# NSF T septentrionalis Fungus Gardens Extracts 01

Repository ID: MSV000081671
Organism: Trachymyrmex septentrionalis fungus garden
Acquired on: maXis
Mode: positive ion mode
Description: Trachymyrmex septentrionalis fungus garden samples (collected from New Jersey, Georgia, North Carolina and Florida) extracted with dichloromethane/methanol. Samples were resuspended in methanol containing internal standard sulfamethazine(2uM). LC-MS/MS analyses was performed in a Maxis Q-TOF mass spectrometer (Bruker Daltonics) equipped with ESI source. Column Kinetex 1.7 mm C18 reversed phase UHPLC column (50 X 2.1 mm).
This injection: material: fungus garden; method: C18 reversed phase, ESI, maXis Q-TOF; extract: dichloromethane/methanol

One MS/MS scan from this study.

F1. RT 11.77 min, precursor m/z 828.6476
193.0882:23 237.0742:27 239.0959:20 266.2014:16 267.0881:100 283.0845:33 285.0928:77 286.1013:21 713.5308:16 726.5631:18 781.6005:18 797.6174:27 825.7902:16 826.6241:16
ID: Ion formula probably C47H91NO8P+.
